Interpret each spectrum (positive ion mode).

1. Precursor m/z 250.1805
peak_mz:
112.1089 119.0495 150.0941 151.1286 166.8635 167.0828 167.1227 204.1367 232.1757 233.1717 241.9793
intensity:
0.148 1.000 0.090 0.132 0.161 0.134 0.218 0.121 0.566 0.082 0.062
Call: Ion C15H24NO2+, likely [M+H]+ of C15H23NO2; structure open. Some main peaks are unassigned, so the spectrum may be mixed. It comes off at 177 s.

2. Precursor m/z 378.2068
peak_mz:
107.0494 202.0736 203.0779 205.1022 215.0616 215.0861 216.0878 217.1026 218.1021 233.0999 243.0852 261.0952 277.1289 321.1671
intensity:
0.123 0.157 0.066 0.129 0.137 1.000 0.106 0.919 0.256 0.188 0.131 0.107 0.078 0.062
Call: Ion formula probably C24H28NO3+. It comes off at 199 s.
Fragment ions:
- 217.1026 C17H13+
- 215.0861 C17H11+
- 205.1022 C16H13+
- 107.0494 C7H7O+

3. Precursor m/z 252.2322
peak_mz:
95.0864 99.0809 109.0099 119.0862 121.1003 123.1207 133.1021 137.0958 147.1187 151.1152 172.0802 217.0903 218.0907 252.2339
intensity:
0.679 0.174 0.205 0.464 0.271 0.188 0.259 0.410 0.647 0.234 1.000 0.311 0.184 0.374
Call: Low-mass fragments fit 95.0864 C7H11+. No confident formula. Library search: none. It comes off at 221 s.

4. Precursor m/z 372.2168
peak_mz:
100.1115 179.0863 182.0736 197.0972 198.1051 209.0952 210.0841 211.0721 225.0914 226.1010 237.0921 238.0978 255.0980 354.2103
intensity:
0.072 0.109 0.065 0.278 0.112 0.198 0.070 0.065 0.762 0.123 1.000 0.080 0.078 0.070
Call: Ion formula probably C22H30NO4+. It comes off at 201 s.
Fragment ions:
- 225.0914 C15H13O2+
- 209.0952 C15H13O+
- 197.0972 C14H13O+
- 179.0863 C14H11+
- 100.1115 C6H14N+

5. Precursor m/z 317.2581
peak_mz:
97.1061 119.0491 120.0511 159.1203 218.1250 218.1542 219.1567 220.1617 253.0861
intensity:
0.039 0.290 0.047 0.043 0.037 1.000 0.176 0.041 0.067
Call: Ranked ion formulas (unconfirmed): C20H33N2O+ (34% of fragment height). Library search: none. It comes off at 182 s.

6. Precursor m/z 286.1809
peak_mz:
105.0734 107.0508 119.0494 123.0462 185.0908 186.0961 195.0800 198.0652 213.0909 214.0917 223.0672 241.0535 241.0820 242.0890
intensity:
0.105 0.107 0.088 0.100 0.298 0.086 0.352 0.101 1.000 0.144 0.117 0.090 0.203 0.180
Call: Ion formula probably C18H24NO2+. Some main peaks are unassigned, so the spectrum may be mixed. It comes off at 198 s.

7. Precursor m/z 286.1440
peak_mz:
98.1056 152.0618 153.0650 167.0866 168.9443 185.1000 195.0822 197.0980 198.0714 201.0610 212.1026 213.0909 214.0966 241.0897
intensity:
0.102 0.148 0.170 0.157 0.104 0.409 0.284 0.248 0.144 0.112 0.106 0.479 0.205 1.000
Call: Ion formula probably C17H20NO3+. Some main peaks are unassigned, so the spectrum may be mixed. It comes off at 202 s.

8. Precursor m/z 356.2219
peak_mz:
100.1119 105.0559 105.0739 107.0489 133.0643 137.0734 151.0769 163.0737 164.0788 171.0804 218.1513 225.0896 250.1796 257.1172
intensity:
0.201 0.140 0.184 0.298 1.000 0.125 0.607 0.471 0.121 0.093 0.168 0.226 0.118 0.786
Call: Ion formula probably C22H30NO3+. It comes off at 224 s.
Fragment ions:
- 257.1172 C16H17O3+ (C6H13N lost)
- 250.1796 C15H24NO2+
- 225.0896 C15H13O2+
- 171.0804 C12H11O+
- 133.0643 C9H9O+
- 107.0489 C7H7O+
- 105.0559 C4H9O3+
- 100.1119 C6H14N+

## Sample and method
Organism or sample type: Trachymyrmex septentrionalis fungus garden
Acquired on: maXis
Study design: Fungus garden extracts from Trachymyrmex septentrionalis ant colonies were profiled by LC-MS/MS to test an ion identity networking workflow. The design is observational across colonies, with methanol blanks and a standard mix.
This injection: extract: dichloromethane-methanol 2:1; method: reverse phase C18, ESI positive, maXis Q-TOF; latitude and longitude as deposited: 35.88 N, 78.76 W; material: fungus garden
Dataset: IIN - Fungus-growing T. septentrionalis Gardens Extracts LC-MS/MS
Repository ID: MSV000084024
